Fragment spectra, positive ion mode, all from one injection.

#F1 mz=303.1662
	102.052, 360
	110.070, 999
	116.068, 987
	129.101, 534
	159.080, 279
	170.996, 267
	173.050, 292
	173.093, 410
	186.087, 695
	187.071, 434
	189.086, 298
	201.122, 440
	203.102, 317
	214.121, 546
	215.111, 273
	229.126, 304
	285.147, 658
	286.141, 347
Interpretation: Tentative composition C12H23N4O5+. The call may need more than this one scan. Estimated probability 0.61. It comes off at 45 s.

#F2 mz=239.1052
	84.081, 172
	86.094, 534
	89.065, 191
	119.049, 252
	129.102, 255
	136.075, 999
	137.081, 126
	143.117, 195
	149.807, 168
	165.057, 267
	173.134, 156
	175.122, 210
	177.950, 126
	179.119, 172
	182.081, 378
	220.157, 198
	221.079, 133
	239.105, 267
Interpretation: Ion formula C11H15N2O4+; adduct and structure open. This scan alone may not settle the call. It comes off at 45 s.

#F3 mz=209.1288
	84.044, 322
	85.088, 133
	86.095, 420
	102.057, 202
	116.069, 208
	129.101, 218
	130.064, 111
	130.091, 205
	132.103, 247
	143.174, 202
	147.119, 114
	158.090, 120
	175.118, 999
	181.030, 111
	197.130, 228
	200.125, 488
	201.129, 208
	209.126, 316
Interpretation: Low-mass fragments fit 132.103 C6H14NO2+, 86.095 C5H12N+. It comes off at 46 s.

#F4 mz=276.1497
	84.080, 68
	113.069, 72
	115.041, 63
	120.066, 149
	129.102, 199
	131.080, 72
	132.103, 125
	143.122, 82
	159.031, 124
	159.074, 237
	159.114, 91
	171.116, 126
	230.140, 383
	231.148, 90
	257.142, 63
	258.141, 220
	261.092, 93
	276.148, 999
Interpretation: Low-mass fragments fit 132.103 C6H14NO2+, 131.080 C5H11N2O2+, 84.080 C5H10N+. It comes off at 46 s.

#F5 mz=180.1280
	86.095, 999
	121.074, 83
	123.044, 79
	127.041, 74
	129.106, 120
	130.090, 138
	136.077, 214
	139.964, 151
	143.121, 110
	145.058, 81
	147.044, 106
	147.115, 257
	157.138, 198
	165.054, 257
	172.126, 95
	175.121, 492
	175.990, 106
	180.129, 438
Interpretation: No annotation. It comes off at 47 s.

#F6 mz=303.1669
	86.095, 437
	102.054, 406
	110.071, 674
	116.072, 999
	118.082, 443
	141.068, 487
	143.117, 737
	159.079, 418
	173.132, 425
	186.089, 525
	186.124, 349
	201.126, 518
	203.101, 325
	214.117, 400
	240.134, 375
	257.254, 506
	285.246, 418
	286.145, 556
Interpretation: Low-mass fragments fit 116.072 C5H10NO2+, 102.054 C4H8NO2+, 86.095 C5H12N+. It comes off at 47 s.

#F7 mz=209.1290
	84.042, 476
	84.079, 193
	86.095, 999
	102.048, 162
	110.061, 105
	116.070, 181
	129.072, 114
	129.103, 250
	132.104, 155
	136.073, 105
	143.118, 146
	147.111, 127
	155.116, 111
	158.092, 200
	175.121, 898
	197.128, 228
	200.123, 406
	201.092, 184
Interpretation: Tentative composition C11H17N2O2+. The call may need more than this one scan. Much of the strong signal is not assigned to this ion. It comes off at 47 s.

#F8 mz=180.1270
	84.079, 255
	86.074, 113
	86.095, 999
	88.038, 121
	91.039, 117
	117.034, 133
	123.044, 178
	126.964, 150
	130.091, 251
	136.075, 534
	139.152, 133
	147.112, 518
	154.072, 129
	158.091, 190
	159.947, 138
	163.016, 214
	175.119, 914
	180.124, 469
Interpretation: Low-mass fragments fit 86.095 C5H12N+. It comes off at 47 s.

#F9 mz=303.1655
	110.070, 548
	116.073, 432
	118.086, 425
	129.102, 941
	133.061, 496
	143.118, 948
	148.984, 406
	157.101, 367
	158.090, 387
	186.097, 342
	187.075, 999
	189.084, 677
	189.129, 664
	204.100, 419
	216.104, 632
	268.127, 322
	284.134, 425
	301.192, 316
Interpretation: Losses from the precursor: H2O + NH3 to 268.127. Low-mass fragments fit 118.086 C5H12NO2+. It comes off at 48 s.

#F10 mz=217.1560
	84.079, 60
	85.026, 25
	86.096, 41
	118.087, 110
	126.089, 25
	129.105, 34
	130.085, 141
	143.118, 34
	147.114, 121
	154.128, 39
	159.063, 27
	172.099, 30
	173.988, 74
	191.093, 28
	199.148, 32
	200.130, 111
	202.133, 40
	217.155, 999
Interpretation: Losses from the precursor: NH3 to 200.130, C2H7N to 172.099. Fragment formulas: 147.114 C6H15N2O2+, 118.087 C5H12NO2+, 86.096 C5H12N+. Ion C10H21N2O3+, likely [M+H]+ of C10H20N2O3; structure open. It comes off at 48 s.

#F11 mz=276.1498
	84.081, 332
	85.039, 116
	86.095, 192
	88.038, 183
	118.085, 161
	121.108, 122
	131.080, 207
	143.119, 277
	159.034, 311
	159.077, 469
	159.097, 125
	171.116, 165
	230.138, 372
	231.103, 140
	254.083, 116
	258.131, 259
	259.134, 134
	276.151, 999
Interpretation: Low-mass fragments fit 143.119 C7H15N2O+, 118.085 C5H12NO2+, 85.039 C3H5N2O+, 84.081 C5H10N+. It comes off at 48 s.

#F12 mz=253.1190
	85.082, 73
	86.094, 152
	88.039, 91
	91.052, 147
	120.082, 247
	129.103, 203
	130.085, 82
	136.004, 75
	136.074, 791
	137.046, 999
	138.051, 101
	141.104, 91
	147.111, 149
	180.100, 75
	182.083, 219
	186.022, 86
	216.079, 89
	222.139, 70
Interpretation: Fragments: 129.103 C6H13N2O+, 88.039 C3H6NO2+. Tentative composition C12H17N2O4+. Estimated probability 0.56. It comes off at 49 s.
Possible structures for C12H16N2O4 [M+H]+ (probability): 0.10 CC(N)C(=O)NC(Cc1ccc(O)cc1)C(=O)O | 0.90 none of these

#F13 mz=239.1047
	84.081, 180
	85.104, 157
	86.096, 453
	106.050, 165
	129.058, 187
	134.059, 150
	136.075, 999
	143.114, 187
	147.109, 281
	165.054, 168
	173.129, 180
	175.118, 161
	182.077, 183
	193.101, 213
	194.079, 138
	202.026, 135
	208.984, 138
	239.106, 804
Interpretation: Low-mass fragments fit 106.050 C3H8NO3+, 86.096 C5H12N+, 84.081 C5H10N+. Candidate ion formulas, none certain: C11H15N2O4+ 0.38. It comes off at 49 s.

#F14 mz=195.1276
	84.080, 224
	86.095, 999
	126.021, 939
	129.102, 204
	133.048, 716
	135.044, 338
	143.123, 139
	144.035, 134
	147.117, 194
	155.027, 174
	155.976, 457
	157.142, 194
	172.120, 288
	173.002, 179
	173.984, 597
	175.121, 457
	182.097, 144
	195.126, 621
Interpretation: Losses from the precursor: HF to 175.121. Low-mass fragments fit 147.117 C11H15+. It comes off at 49 s.

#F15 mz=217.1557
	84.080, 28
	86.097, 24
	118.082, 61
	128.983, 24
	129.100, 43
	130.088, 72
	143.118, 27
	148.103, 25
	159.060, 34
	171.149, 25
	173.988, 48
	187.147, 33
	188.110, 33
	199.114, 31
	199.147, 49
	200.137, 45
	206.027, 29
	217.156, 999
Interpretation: Losses from the precursor: CH2O2 to 171.149. Main product ions: 143.118 C7H15N2O+, 84.080 C5H10N+. Tentative composition C10H21N2O3+. It comes off at 49 s.

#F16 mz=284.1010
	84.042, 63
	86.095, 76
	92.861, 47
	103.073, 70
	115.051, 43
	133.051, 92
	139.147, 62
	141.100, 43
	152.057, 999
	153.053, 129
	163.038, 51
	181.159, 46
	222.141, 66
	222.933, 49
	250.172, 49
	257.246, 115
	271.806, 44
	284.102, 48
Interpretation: Losses from the precursor: C5H8O4 to 152.057. Assigned ions: 152.057 C5H6N5O+, 115.051 C4H7N2O2+. Ion C10H14N5O5+, likely [M+H]+ of C10H13N5O5; structure open. Estimated probability 0.82. It comes off at 50 s.
Possible structures for C10H13N5O5 [M+H]+ (probability): 0.11 Crotonoside, Nc1nc(O)nc2c1ncn2C1OC(CO)C(O)C1O | 0.89 none of these

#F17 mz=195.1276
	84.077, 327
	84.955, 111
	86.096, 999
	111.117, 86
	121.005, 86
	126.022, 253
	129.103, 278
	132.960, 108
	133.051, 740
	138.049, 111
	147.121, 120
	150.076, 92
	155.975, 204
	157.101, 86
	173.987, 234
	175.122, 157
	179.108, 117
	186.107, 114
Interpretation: Low-mass fragments fit 86.096 C5H12N+. It comes off at 50 s.

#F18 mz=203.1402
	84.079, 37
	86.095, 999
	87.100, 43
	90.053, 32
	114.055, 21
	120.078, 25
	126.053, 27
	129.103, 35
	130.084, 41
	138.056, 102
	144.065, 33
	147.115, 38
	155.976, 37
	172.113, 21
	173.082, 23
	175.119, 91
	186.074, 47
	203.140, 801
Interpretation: Ion C9H19N2O3+, likely [M+H]+ of C9H18N2O3; structure open. This scan alone may not settle the call. Estimated probability 0.77. It comes off at 51 s.

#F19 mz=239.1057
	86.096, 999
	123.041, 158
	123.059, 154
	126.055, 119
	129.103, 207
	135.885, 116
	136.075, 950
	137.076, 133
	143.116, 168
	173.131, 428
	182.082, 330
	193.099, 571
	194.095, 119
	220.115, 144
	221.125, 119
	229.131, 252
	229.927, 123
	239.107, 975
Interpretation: Losses from the precursor: CH2O2 to 193.099. Low-mass fragments fit 86.096 C5H12N+. It comes off at 51 s.

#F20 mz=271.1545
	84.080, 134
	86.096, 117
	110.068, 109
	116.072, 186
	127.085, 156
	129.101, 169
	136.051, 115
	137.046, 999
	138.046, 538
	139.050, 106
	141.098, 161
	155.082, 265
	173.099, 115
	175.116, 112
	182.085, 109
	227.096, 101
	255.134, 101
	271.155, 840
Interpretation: Low-mass fragments fit 86.096 C5H12N+, 84.080 C5H10N+. It comes off at 51 s.

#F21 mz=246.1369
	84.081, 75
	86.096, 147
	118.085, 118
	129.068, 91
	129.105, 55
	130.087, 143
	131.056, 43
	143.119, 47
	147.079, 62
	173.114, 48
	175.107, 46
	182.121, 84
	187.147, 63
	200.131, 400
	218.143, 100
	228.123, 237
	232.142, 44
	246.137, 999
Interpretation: Losses from the precursor: CH2O2 to 200.131, CH2O2 + H2O to 182.121. Low-mass fragments fit 143.119 C7H15N2O+, 86.096 C5H12N+, 84.081 C5H10N+. It comes off at 52 s.

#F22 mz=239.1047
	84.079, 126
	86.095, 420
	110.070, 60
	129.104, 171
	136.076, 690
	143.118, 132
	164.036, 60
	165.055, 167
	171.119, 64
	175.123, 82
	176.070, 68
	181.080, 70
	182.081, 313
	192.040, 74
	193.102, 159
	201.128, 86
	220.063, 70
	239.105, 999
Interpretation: Candidate ion formulas, none certain: C11H15N2O4+ 0.52. The first would be C11H14N2O4 as [M+H]+. If C11H15N2O4+: fragments: 182.081 C9H12NO3+, 136.076 C8H10NO+, 86.095 C5H12N+. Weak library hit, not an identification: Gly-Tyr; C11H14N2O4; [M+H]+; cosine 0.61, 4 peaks. It comes off at 52 s.

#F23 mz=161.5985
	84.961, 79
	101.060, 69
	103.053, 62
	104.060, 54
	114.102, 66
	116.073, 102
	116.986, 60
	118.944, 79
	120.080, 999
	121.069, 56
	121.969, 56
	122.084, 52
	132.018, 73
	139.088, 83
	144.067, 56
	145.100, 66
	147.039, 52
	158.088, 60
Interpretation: Unassigned. It comes off at 52 s.

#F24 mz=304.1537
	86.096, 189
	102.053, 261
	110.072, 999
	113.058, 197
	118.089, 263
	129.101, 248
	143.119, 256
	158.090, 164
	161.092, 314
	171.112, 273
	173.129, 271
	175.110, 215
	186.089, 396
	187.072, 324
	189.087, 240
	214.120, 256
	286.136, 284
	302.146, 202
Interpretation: Losses from the precursor: C5H7NO3 to 175.110. Tentative composition C12H22N3O6+. This scan alone may not settle the call. Estimated probability 0.52. It comes off at 52 s.

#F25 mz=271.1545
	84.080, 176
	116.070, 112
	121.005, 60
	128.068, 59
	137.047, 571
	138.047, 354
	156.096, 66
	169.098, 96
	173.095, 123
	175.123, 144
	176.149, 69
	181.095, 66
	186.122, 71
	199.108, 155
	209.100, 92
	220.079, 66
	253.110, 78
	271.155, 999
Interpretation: Low-mass fragments fit 84.080 C5H10N+. It comes off at 52 s.

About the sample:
Organism: Mus musculus
MS platform: maXis
Run details: health: obese no IgA; treatment: high-fat diet; time: 11 months; strain: C57Bl/6; antibiotics: none; method: reverse phase C18, ESI positive, maXis Impact HD; genotype: Iga knockout; extract: ethanol-water (9:1); material: feces
Study: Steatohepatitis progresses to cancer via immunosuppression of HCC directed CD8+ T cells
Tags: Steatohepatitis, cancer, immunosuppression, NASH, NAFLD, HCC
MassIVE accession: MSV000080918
